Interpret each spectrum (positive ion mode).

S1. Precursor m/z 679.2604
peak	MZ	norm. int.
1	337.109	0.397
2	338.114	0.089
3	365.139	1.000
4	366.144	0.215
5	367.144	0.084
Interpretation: Tentative formulas, best first: C33H43O15+ (85% of fragment height). RT 558 s.

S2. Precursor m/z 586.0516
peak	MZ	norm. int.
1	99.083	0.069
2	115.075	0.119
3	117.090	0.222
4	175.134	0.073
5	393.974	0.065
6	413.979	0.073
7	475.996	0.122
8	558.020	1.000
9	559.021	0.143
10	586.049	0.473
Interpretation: Neutral losses: C2H4 to 558.020. Tentative formulas, best first: C18H20NO21+ (88% of fragment height). RT 631 s.

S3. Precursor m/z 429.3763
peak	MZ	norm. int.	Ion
1	109.102	0.093	C8H13+
2	123.117	0.057	C9H15+
3	135.118	0.063
4	147.116	0.060	C11H15+
5	159.116	0.065	C12H15+
6	175.115	0.101
7	393.353	0.084	C29H45+ (loss of 2 H2O)
8	411.365	0.212	C29H47O+ (loss of H2O)
9	412.365	0.088
10	429.377	1.000
Interpretation: Tentatively CCC(CCC(C)C1CCC2C3C(=O)C=C4CC(O)CCC4(C)C3CCC12C)C(C)C or a related isomer (C29H48O2, [M+H]+). Class: Steroids and steroid derivatives. RT 562 s.
Possible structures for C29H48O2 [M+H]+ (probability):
- CCC(CCC(C)C1CCC2C3C(=O)C=C4CC(O)CCC4(C)C3CCC12C)C(C)C (0.35)
- CCC(CCC(C)C1CCC2C3C(C=O)=C4CC(O)CCC4(C)C3CCC12C)C(C)C (0.07)
- Stigmastane-3,6-dione, CCC(CCC(C)C1CCC2C3CC(=O)C4CC(=O)CCC4(C)C3CCC12C)C(C)C (0.05)
- not listed (0.53)

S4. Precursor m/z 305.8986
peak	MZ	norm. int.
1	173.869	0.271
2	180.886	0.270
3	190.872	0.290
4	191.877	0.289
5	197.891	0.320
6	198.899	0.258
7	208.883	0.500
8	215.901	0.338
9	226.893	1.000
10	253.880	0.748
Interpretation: Reads as inorganic or metal-containing ion. RT 741 s.

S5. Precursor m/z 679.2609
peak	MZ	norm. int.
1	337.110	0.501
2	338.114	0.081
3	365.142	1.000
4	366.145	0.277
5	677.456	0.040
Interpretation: Tentative formulas, best first: C33H43O15+ (86% of fragment height). RT 493 s.

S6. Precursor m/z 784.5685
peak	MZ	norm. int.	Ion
1	117.092	0.771	C6H13O2+
2	157.123	0.548	C9H17O2+
3	389.260	0.783
4	447.299	0.644
5	505.335	0.529
6	563.381	0.771
7	621.455	0.542
8	679.462	1.000
Interpretation: Ion formula probably C44H83NO6PS+. This scan alone may not settle the call. RT 580 s.

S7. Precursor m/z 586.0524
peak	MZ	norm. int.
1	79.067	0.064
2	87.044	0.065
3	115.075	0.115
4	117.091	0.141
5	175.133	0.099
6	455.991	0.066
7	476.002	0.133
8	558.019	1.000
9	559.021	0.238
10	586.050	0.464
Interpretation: Neutral losses: C2H4 to 558.019. Low-mass fragments fit 87.044 C4H7O2+. RT 630 s.

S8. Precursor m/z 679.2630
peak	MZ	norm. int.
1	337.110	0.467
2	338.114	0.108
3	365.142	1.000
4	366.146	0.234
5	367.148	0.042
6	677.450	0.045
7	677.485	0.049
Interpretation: Tentative formulas, best first: C33H43O15+ (80% of fragment height). RT 491 s.

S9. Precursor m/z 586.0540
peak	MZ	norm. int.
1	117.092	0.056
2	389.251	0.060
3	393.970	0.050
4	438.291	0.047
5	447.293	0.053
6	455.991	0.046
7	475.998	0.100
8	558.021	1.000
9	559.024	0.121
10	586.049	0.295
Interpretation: Neutral losses: C2H4 to 558.021. Low-mass fragments fit 117.092 C6H13O2+. Tentative formulas, best first: C18H20NO21+ (67% of fragment height). RT 620 s.

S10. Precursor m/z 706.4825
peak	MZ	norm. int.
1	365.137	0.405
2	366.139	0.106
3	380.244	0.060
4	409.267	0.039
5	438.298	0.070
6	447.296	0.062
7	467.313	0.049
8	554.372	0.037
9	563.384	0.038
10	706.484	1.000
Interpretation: Tentative formulas, best first: C40H69NO7P+ (84% of fragment height). RT 698 s.

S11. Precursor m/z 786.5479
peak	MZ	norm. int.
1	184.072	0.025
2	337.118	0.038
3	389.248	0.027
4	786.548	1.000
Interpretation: Probably PC O-36:6, C44H78NO7P, as [M+Na]+. Another ion of the same compound would help confirm this. RT 571 s.

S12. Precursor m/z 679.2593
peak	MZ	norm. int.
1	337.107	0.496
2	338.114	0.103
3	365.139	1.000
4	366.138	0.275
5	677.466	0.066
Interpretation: Tentative formulas, best first: C33H43O15+ (91% of fragment height). RT 568 s.

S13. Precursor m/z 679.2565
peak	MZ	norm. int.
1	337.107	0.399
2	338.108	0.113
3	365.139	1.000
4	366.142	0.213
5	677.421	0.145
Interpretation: Tentative formulas, best first: C33H43O15+ (87% of fragment height). RT 607 s.

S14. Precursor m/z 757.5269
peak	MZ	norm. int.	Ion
1	117.091	0.015	C6H13O2+
2	157.101	0.013	C12H13+
3	389.257	0.010
4	447.295	0.023
5	505.341	0.022
6	563.383	0.010
7	679.469	0.009
8	755.416	0.008
9	755.468	0.011
10	757.526	1.000	C42H75N2NaO6P+ (precursor)
Interpretation: Ion formula probably C42H75N2NaO6P+. Another ion of the same compound would help confirm this. RT 561 s.

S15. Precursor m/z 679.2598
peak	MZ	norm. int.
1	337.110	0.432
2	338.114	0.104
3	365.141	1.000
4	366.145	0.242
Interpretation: Tentative formulas, best first: C33H43O15+ (90% of fragment height). RT 525 s.

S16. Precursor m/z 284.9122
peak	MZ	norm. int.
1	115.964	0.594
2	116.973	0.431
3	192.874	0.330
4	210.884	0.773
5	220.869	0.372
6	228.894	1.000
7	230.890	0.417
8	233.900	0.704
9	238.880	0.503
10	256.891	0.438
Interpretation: Reads as inorganic or metal-containing ion. RT 675 s.

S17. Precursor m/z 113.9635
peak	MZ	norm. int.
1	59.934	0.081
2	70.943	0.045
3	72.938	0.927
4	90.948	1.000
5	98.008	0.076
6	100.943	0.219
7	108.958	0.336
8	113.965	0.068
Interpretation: Reads as inorganic or metal-containing ion. RT 744 s.

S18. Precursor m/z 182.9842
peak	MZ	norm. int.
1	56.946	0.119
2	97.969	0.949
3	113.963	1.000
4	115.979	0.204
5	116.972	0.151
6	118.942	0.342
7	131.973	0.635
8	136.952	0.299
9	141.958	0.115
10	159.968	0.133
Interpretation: Reads as inorganic or metal-containing ion. RT 743 s.

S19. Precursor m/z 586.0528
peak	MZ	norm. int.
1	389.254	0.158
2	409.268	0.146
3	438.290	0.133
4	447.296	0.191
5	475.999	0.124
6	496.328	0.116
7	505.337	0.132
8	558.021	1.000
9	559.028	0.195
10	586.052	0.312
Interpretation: Ion formula probably C29H17NO11P+. RT 615 s.

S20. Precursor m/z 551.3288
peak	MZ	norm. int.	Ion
1	89.061	0.024
2	337.108	0.027
3	449.256	0.068
4	451.267	0.032	C29H36FO3+
5	477.252	0.080	C29H34FN2O3+ (loss of C4H10O)
6	495.260	0.043	C29H36FN2O4+ (loss of C4H8)
7	549.313	0.108
8	549.380	0.043
9	551.327	1.000	C33H44FN2O4+ (precursor)
Interpretation: C33H44FN2O4+; most likely C33H43FN2O4 as [M+H]+. No structure assigned. This scan alone may not settle the call. RT 505 s.
Possible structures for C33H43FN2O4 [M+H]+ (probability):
- Cc1nc2c(cc(C3CCC(C)(C)CC3)n2C)c(-c2cc(F)c3c(c2C)CCCO3)c1C(OC(C)(C)C)C(=O)O (0.27)
- not listed (0.73)

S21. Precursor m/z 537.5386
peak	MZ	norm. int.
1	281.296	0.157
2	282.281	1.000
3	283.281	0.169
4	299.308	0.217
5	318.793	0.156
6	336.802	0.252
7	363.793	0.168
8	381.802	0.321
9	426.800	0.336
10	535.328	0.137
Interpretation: Tentatively N-[2-(hexadecanoylamino)ethyl]hexadecanamide, CCCCCCCCCCCCCCCC(=O)NCCNC(=O)CCCCCCCCCCCCCCC or a related isomer (C34H68N2O2, [M+H]+). Some main peaks are unassigned, so the spectrum may be mixed. RT 679 s.

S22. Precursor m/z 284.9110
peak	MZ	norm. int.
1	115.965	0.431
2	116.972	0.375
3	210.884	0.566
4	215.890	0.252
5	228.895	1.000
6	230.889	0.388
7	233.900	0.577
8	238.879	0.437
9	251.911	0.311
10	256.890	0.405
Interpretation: Reads as inorganic or metal-containing ion. RT 706 s.

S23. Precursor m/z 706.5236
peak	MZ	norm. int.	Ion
1	87.045	0.214	C4H7O2+
2	99.082	0.192	C6H11O+
3	108.087	0.351
4	115.078	0.247
5	117.092	0.460	C6H13O2+
6	157.122	0.254	C9H17O2+
7	175.135	0.565
8	233.177	0.152
9	365.139	1.000
10	366.142	0.160
Interpretation: Ion formula probably C41H73NO6P+. Another ion of the same compound would help confirm this. RT 551 s.

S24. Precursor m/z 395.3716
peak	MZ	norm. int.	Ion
1	95.087	0.306	C7H11+
2	105.071	0.296	C8H9+
3	109.103	0.390	C8H13+
4	131.086	0.336	C10H11+
5	133.102	0.582	C10H13+
6	145.103	0.957
7	147.118	0.711	C11H15+
8	159.118	1.000	C12H15+
9	173.134	0.394	C13H17+
10	395.370	0.874	C29H47+ (precursor)
Interpretation: Ion formula probably C29H47+. Class: Steroids and steroid derivatives. This scan alone may not settle the call. RT 554 s.
Possible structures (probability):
- Ikshusterol, CCC(CCC(C)C1CCC2C3C(O)C=C4CC(O)CCC4(C)C3CCC12C)C(C)C as [M+H-2H2O]+ (0.13)
- Stigmast-4-ene-3,6-diol, CCC(CCC(C)C1CCC2C3CC(O)C4=CC(O)CCC4(C)C3CCC12C)C(C)C as [M+H-2H2O]+ (0.03)
- CCC(CCC(C)C1CCC2C3C=CC4=CC=CCC4(C)C3CCC12C)C(C)C as [M+H]+ (0.03)
- not listed (0.81)

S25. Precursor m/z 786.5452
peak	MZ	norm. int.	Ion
1	175.133	0.013	C9H19O3+
2	186.125	0.013
3	337.109	0.011
4	389.257	0.018
5	447.300	0.014
6	563.389	0.030
7	786.547	1.000	C44H78NNaO7P+ (precursor)
Interpretation: Ion formula probably C44H78NNaO7P+. Another ion of the same compound would help confirm this. RT 572 s.

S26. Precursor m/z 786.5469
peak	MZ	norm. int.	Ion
1	117.092	0.009	C6H13O2+
2	175.136	0.011
3	186.126	0.011
4	233.174	0.009	C12H25O4+
5	389.256	0.012
6	447.295	0.020	C25H45NaO3P+
7	563.376	0.013
8	621.413	0.013
9	679.466	0.010
10	786.546	1.000	C44H78NNaO7P+ (precursor)
Interpretation: Probably PC O-36:6, C44H78NO7P, as [M+Na]+. Another ion of the same compound would help confirm this. RT 577 s.

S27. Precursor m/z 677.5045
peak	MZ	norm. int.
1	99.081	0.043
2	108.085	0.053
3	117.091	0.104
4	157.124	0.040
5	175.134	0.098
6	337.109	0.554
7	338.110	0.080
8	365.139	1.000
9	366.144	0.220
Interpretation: Ion formula probably C37H70N2NaO7+. This scan alone may not settle the call. RT 538 s.

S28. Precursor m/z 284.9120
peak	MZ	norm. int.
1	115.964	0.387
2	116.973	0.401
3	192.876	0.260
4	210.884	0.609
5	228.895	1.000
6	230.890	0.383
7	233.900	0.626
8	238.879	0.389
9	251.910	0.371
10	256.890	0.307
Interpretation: Reads as inorganic or metal-containing ion. RT 643 s.

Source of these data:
Organism: Homo sapiens
Mass spectrometer: maXis
Preparation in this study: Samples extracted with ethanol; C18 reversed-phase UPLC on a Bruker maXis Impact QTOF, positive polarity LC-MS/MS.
Method: C18 RP-UPLC maXis Impact positive mode
Clinical group: healthy late preterm infant
Material: skin swab
Keywords: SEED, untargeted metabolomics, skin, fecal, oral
